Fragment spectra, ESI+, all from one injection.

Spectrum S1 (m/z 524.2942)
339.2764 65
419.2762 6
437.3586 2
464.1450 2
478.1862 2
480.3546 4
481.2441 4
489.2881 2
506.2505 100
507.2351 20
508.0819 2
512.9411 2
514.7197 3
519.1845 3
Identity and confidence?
Composition C24H47NO9P+; not identified further. This scan alone may not settle the call. Retention 0.9 min.

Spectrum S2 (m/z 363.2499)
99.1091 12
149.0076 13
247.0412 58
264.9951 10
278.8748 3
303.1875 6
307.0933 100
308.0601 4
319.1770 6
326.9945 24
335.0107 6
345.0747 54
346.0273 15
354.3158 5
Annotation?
Best ion formula, uncertain: C22H35O4+. Much of the strong signal is not assigned to this ion. Retention 0.4 min.

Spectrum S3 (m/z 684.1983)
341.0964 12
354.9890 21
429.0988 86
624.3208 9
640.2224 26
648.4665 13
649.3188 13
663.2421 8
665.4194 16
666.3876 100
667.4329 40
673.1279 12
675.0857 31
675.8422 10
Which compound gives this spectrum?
Likely siloxane background ion. This scan alone may not settle the call. Retention 0.5 min.

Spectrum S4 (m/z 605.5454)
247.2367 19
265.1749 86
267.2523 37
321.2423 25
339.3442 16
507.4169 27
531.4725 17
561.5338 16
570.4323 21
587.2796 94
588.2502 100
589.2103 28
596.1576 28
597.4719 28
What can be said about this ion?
Composition C39H73O4+; not identified further. This scan alone may not settle the call. Retention 0.8 min.

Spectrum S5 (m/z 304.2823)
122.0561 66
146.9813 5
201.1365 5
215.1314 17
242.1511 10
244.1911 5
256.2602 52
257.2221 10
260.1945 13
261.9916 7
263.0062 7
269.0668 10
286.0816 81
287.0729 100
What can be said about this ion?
Best ion formula, uncertain: C17H38NO3+. Much of the strong signal is not assigned to this ion. Retention 1.5 min.

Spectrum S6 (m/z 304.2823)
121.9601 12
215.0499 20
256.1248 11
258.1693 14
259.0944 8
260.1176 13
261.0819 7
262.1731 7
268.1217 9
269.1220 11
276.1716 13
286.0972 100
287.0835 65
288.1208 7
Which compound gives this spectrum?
Composition C17H38NO3+; not identified further. This scan alone may not settle the call. Much of the strong signal is not assigned to this ion. Retention 0.5 min.

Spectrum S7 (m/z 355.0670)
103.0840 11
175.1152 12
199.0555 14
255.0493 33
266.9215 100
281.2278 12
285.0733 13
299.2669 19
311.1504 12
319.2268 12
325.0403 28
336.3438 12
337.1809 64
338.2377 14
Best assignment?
Likely siloxane background ion. This scan alone may not settle the call. Retention 1.2 min.

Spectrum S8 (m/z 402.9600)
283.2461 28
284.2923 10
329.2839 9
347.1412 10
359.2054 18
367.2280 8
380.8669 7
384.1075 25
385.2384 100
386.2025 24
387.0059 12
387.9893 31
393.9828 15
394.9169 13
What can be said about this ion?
Likely inorganic or metal-containing ion. This scan alone may not settle the call. Retention 2.0 min.

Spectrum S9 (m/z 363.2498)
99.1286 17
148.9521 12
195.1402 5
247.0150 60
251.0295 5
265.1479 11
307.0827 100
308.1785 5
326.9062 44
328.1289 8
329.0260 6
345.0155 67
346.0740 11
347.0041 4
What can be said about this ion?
Best ion formula, uncertain: C22H35O4+. This scan alone may not settle the call. Much of the strong signal is not assigned to this ion. Retention 1.4 min.

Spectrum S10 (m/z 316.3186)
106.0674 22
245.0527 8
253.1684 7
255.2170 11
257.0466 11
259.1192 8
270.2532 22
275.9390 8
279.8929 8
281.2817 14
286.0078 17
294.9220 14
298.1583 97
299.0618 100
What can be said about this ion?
Best ion formula, uncertain: C19H42NO2+. Much of the strong signal is not assigned to this ion. Retention 1.0 min.

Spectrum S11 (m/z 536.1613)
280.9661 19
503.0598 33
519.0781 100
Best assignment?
Likely siloxane background ion. This scan alone may not settle the call. Retention 1.3 min.

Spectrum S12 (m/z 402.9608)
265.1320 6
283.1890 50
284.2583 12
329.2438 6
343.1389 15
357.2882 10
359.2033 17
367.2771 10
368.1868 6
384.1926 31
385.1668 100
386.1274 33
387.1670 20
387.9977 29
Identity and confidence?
Likely inorganic or metal-containing ion. This scan alone may not settle the call. Retention 0.9 min.

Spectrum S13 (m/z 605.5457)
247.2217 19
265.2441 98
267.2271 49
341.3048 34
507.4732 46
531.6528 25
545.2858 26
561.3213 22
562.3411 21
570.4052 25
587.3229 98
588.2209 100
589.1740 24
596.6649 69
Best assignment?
Best ion formula, uncertain: C39H73O4+. Retention 1.9 min.

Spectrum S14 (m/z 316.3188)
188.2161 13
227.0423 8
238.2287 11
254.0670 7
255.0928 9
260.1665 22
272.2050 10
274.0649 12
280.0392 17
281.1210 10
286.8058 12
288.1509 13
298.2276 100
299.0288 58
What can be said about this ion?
Best ion formula, uncertain: C19H42NO2+. Much of the strong signal is not assigned to this ion. Retention 2.2 min.

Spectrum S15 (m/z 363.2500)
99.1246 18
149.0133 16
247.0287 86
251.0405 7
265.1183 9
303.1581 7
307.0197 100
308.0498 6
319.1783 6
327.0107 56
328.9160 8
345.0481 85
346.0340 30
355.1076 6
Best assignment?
Best ion formula, uncertain: C22H35O4+. This scan alone may not settle the call. Much of the strong signal is not assigned to this ion. Retention 2.5 min.

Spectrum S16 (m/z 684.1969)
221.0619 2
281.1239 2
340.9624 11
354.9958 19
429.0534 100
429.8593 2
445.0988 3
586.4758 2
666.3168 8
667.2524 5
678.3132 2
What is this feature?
Likely siloxane background ion. This scan alone may not settle the call. Retention 1.5 min.

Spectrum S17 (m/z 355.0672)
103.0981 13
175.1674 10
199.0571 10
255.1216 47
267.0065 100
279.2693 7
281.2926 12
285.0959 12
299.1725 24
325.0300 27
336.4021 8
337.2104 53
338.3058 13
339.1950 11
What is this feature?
Likely siloxane background ion. This scan alone may not settle the call. Retention 2.2 min.

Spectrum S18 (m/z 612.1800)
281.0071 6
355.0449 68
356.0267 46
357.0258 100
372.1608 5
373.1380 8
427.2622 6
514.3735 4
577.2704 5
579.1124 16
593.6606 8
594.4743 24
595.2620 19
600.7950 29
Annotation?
Likely siloxane background ion. This scan alone may not settle the call. Retention 1.7 min.

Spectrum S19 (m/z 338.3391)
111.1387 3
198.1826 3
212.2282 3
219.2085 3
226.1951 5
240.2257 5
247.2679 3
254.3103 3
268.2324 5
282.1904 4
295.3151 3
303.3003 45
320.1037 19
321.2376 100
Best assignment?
Composition C22H44NO+; not identified further. This scan alone may not settle the call. Much of the strong signal is not assigned to this ion. Retention 2.0 min.

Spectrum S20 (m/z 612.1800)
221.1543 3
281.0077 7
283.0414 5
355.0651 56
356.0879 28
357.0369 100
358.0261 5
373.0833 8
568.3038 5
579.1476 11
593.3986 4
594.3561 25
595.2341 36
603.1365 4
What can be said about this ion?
Likely siloxane background ion. This scan alone may not settle the call. Retention 3.0 min.

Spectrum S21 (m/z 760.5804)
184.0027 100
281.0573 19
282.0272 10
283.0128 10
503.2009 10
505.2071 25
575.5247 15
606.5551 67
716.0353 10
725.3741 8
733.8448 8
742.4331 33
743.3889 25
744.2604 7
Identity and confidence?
Best ion formula, uncertain: C42H83NO8P+. Retention 0.3 min.

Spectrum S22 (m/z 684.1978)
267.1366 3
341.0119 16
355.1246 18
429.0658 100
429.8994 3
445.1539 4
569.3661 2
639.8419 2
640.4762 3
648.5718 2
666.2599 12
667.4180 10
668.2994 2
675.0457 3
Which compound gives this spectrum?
Likely siloxane background ion. This scan alone may not settle the call. Retention 2.6 min.

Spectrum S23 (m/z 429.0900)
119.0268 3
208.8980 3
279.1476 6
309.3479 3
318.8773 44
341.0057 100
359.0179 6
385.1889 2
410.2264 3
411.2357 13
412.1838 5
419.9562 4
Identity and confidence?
Likely inorganic or metal-containing ion. This scan alone may not settle the call. Retention 2.7 min.

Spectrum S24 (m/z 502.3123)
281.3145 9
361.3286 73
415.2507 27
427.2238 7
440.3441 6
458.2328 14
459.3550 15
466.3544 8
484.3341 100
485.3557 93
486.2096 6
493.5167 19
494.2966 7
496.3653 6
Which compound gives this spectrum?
Best ion formula, uncertain: C29H44NO6+. This scan alone may not settle the call. Much of the strong signal is not assigned to this ion. Retention 2.9 min.

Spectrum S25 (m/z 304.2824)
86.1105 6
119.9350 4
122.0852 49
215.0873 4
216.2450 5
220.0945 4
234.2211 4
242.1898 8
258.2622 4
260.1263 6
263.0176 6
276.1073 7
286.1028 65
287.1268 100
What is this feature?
Best ion formula, uncertain: C17H38NO3+. Much of the strong signal is not assigned to this ion. Retention 2.5 min.

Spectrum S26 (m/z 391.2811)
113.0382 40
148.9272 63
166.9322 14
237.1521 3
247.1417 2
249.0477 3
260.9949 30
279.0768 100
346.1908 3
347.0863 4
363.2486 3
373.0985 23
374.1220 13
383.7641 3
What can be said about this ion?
Best ion formula, uncertain: C24H39O4+. Much of the strong signal is not assigned to this ion. Retention 2.2 min.

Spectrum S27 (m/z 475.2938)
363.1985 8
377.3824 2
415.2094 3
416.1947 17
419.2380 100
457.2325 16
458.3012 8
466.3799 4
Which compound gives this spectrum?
Best ion formula, uncertain: C28H44O4P+. This scan alone may not settle the call. Retention 1.6 min.

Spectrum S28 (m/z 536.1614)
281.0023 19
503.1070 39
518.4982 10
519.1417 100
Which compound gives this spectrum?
Likely siloxane background ion. This scan alone may not settle the call. Retention 2.4 min.

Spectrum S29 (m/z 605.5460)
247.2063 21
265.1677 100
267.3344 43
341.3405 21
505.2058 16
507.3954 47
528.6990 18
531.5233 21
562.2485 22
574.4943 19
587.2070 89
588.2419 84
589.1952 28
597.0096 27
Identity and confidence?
Best ion formula, uncertain: C39H73O4+. Retention 2.9 min.

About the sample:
Organism: Homo sapiens
MS platform: LTQ Orbitrap Velos
Study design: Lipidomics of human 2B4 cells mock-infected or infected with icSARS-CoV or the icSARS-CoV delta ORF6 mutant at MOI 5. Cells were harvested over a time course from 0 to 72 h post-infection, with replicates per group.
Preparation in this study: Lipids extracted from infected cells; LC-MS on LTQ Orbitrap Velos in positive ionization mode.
Strain: 2B4
Dose: MOI 5
Treatment: icSARS-CoV delta ORF6 mutant infection
Method: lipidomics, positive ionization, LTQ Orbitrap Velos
Material: cells
Time: 60 h post-infection
Data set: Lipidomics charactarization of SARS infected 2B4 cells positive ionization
Tags: proteomics
